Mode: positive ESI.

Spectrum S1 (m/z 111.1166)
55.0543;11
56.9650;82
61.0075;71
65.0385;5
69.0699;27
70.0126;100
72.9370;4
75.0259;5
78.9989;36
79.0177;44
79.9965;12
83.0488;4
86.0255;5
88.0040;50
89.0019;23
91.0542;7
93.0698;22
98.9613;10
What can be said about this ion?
Best ion formula, uncertain: C8H15+. May be an in-source fragment. Some main peaks are unassigned, so the spectrum may be mixed. RT = 398 s

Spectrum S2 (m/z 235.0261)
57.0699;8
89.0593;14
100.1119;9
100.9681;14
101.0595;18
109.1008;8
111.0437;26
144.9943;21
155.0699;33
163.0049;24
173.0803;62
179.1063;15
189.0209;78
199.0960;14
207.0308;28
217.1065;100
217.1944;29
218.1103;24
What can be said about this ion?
Mass differences fit CO to 207.0308, CH2O2 to 189.0209, SO3 to 155.0699. Small ions: 101.0595 C5H9O2+, 89.0593 C4H9O2+, 57.0699 C4H9+. Formula: undetermined. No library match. RT = 395 s

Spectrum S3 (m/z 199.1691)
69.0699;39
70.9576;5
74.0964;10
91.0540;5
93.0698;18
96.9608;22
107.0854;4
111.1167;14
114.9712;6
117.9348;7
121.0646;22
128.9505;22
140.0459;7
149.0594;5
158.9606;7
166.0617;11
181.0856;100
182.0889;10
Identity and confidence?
Ion C12H23O2+, likely [M+H]+ of C12H22O2; structure open. Some main peaks are unassigned, so the spectrum may be mixed. RT = 398 s

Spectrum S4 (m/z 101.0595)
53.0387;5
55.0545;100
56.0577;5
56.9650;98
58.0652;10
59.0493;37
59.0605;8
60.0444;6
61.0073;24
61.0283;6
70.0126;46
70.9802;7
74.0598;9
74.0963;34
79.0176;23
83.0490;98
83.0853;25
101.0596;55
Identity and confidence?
Ion formula C5H9O2+; adduct and structure open. May be an in-source fragment. RT = 398 s

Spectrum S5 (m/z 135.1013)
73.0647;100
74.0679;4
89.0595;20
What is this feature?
[M+H]+ of C6H14O3, probably 2-(2-Ethoxyethoxy)ethanol, CCOCCOCCO. RT = 406 s.
Peak assignments: 73.0647 = C4H9O+ (*CCOCC); 89.0595 = C4H9O2+ (C2H6O lost)
Candidates for C6H14O3 [M+H]+, with the chance of each: 80% 2-(2-Ethoxyethoxy)ethanol, CCOCCOCCO; 20% none of these

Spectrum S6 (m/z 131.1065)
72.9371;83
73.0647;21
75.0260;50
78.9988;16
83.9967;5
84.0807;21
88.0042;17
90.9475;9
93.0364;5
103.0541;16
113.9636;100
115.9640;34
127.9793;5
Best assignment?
Small ions: 84.0807 C5H10N+, 73.0647 C4H9O+. Formula: undetermined. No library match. RT = 396 s

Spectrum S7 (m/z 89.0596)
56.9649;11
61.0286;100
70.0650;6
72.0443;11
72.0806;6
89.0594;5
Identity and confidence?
[M+H]+ of C4H8O2, probably Ethyl acetate, CCOC(C)=O. RT = 403 s.
Peak assignments: 61.0286 = C2H5O2+ (C2H4 lost); 89.0594 = precursor
Candidates for C4H8O2 [M+H]+, with the chance of each: 72% Ethyl acetate, CCOC(C)=O; 28% none of these

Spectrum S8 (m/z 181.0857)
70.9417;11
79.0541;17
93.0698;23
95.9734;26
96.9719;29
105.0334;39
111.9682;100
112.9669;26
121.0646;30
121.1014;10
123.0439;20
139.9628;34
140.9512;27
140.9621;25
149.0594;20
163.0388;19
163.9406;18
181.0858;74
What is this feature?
Ion formula C10H13O3+; adduct and structure open. Some main peaks are unassigned, so the spectrum may be mixed. RT = 404 s

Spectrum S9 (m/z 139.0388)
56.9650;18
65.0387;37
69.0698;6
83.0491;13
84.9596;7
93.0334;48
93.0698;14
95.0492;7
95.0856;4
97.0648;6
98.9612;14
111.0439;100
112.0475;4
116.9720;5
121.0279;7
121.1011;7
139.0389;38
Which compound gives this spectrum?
Tentatively 3,4-Dihydroxybenzaldehyde, O=Cc1ccc(O)c(O)c1 (C7H6O3, [M+H]+). RT = 404 s.
Peak assignments: 65.0387 = C5H5+ (C2H2O3 lost); 83.0491 = C5H7O+ (C2O2 lost); 93.0334 = C6H5O+ (CH2O2 lost); 95.0492 = C6H7O+ (CO2 lost); 111.0439 = C6H7O2+ (CO lost); 121.0279 = C7H5O2+ (H2O lost); 139.0389 = precursor
Candidates for C7H6O3 [M+H]+, with the chance of each: 60% 3,4-Dihydroxybenzaldehyde, O=Cc1ccc(O)c(O)c1; 6% 2,3-Dihydroxybenzaldehyde, O=Cc1cccc(O)c1O; 4% 2,5-Dihydroxybenzaldehyde, O=Cc1cc(O)ccc1O; 30% none of these

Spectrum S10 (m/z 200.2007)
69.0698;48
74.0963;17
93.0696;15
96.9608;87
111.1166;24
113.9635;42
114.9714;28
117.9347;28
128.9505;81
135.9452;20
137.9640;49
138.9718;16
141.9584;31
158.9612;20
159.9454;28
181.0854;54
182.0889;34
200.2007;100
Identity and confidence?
Best ion formula, uncertain: C12H26NO+. This spectrum alone may not be enough to confirm it. Some main peaks are unassigned, so the spectrum may be mixed. RT = 402 s

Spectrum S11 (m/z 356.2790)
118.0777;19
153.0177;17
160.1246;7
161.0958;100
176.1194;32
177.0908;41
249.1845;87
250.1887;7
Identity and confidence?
Tentatively 1,4-bis(2-tert-butylperoxypropan-2-yl)benzene, CC(C)(C)OOC(C)(C)c1ccc(C(C)(C)OOC(C)(C)C)cc1 (C20H34O4, [M+NH4]+). RT = 400 s.
Peak assignments: 118.0777 = C9H10+•; 161.0958 = C11H13O+; 176.1194 = C12H16O+•; 177.0908 = C11H13O2+
Candidates for C20H34O4 [M+NH4]+, with the chance of each: 57% 1,4-bis(2-tert-butylperoxypropan-2-yl)benzene, CC(C)(C)OOC(C)(C)c1ccc(C(C)(C)OOC(C)(C)C)cc1; 43% none of these

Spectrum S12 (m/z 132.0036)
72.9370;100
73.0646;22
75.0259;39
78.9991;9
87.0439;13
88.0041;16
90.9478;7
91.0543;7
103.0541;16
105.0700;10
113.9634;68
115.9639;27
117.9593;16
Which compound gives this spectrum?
Formula: undetermined. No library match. RT = 399 s

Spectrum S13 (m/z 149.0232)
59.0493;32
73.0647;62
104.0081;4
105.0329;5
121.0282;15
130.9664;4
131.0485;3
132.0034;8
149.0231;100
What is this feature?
Best ion formula, uncertain: C8H5O3+. May be an in-source fragment. RT = 396 s

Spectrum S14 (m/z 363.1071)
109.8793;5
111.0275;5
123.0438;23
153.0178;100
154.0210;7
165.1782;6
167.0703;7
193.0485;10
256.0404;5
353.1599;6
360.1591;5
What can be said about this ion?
Best ion formula, uncertain: C18H19O8+. RT = 402 s.
Peak assignments: 123.0438 = C7H7O2+; 153.0178 = C7H5O4+; 167.0703 = C9H11O3+; 193.0485 = C10H9O4+
Candidates for C18H18O8 [M+H]+, with the chance of each: 11% Cc1c(O)cc(O)c2c1OCC(OC(=O)c1cc(O)c(O)c(O)c1)C2C; 89% none of these

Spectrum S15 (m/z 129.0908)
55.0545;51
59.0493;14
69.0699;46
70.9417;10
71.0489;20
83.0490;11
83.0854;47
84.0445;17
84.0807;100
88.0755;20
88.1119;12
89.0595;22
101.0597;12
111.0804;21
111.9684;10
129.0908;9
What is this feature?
Mass differences fit H2O to 111.0804, C2H4 to 101.0597, CH2O2 to 83.0854, C2H4O2 to 69.0699. Small ions: 111.0804 C7H11O+, 101.0597 C5H9O2+, 89.0595 C4H9O2+, 88.0755 C4H10NO+, 84.0807 C5H10N+, 84.0445 C4H6NO+, 83.0854 C6H11+, 83.0490 C5H7O+, 71.0489 C4H7O+, 69.0699 C5H9+, 59.0493 C3H7O+, 55.0545 C4H7+. Formula: undetermined. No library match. RT = 397 s

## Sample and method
The study covers: Aspergillaceae sp., Meruliaceae sp.
Acquired on: Q Exactive Plus
Sample: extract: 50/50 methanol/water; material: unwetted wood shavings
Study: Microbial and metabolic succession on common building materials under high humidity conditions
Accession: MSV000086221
